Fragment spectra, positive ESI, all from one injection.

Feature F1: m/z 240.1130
89.060(0.35)
94.065(0.71) "C6H8N+"
119.060(0.91) "C7H7N2+"
122.060(0.47) "C7H8NO+"
148.977(0.43)
176.959(0.61)
195.092(1.00) "C13H11N2+ (CH3NO lost)"
200.201(0.61)
223.086(0.37) "C14H11N2O+ (NH3 lost)"
240.112(0.71) "C14H14N3O+ precursor"
Result: C14H14N3O+; most likely C14H13N3O as [M+H]+. No structure assigned. RT = 35.3 min

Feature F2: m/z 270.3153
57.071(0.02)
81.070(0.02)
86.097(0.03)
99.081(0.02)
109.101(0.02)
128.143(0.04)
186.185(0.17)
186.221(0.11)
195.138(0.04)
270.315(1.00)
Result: Best ion formula, uncertain: C18H40N+. RT = 35.2 min

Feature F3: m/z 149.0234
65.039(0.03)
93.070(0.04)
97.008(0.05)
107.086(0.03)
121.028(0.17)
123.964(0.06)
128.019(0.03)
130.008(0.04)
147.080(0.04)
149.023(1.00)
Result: Ion formula C8H5O3+; adduct and structure open. RT = 35.4 min

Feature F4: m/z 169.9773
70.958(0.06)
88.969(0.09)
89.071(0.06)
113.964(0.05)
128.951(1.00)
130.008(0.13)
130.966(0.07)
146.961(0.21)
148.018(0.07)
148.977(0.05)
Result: Likely inorganic or metal-containing ion. RT = 35.4 min

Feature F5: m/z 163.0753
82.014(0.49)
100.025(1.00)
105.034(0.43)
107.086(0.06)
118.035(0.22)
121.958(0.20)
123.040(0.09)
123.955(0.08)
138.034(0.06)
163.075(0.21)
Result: Best ion formula, uncertain: C10H11O2+. The call may need more than this one scan. Some main peaks are unassigned, so the spectrum may be mixed. RT = 35.3 min

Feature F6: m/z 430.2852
105.070(0.03)
212.118(0.67) "C13H14N3+"
213.121(0.11)
219.174(1.00) "C15H23O+"
220.177(0.17)
430.284(0.05) "C28H36N3O+ precursor"
Result: Best ion formula, uncertain: C28H36N3O+. RT = 35.3 min.
Possible structures for C28H35N3O [M+H]+ (probability): 0.13 CC(C)(C)c1cc(CNC(=Nc2ccccc2)Nc2ccccc2)cc(C(C)(C)C)c1O (in silico); 0.87 something else

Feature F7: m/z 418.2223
57.071(0.15) "C4H9+"
71.086(0.31) "C5H11+"
85.102(0.17) "C6H13+"
105.070(1.00) "C8H9+"
106.073(0.08)
119.049(0.11) "C8H7O+"
121.065(0.30) "C8H9O+"
149.023(0.23) "C8H5O3+"
167.070(0.25) "C9H11O3+"
181.049(0.11) "C9H9O4+"
Result: Best ion formula, uncertain: C23H32NO6+. RT = 35.2 min

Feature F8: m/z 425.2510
59.050(0.08) "C3H7O+"
93.070(0.05) "C7H9+"
95.086(0.07) "C7H11+"
109.101(0.07) "C8H13+"
137.058(0.06)
158.996(0.12)
203.052(0.38) "C6H12NaO6+"
267.068(0.11)
290.210(0.10)
425.250(1.00) "C21H38NaO7+ precursor"
Result: Best ion formula, uncertain: C21H38NaO7+. RT = 35.3 min

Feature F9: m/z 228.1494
67.055(0.32) "C5H7+"
69.070(0.25) "C5H9+"
81.070(0.51) "C6H9+"
83.086(0.56) "C6H11+"
95.086(1.00) "C7H11+"
97.101(0.34) "C7H13+"
99.081(0.52)
105.943(0.37)
109.101(0.67) "C8H13+"
175.148(0.32)
Result: Best ion formula, uncertain: C14H18N3+. RT = 35.4 min

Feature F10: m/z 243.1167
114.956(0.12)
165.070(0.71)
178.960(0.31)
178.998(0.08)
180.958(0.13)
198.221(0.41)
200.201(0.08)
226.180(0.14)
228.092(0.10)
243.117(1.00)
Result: Best ion formula, uncertain: C19H15+. RT = 35.2 min

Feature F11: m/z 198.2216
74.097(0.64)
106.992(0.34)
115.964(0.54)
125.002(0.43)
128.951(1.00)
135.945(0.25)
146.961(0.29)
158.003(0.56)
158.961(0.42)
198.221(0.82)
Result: Best ion formula, uncertain: C13H28N+. The call may need more than this one scan. Some main peaks are unassigned, so the spectrum may be mixed. RT = 35.2 min

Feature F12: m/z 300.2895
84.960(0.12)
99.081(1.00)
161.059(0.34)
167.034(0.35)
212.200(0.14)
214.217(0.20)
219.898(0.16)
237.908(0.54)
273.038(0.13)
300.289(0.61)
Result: Best ion formula, uncertain: C18H38NO2+. RT = 35.3 min

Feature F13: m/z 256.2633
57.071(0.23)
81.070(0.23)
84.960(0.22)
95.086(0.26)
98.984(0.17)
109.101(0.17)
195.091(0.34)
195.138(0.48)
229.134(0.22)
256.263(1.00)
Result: Best ion formula, uncertain: C16H34NO+. The call may need more than this one scan. RT = 35.3 min

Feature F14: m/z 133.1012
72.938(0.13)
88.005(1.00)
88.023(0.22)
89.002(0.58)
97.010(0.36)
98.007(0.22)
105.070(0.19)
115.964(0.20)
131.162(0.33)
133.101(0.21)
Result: Best ion formula, uncertain: C10H13+. The call may need more than this one scan. Some main peaks are unassigned, so the spectrum may be mixed. RT = 35.4 min

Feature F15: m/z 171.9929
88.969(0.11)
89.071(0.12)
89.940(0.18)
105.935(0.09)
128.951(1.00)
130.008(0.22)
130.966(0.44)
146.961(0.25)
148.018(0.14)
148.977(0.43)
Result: Probably not a sample metabolite as such: iron adduct ion, FeC4H8N2O2+. RT = 35.2 min

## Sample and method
Organism or sample type: Nelumbo nucifera
Acquired on: Q Exactive
Study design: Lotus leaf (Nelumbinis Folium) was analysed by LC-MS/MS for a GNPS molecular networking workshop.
Material: leaf
Method: Q Exactive
Project: Workshop molecular network
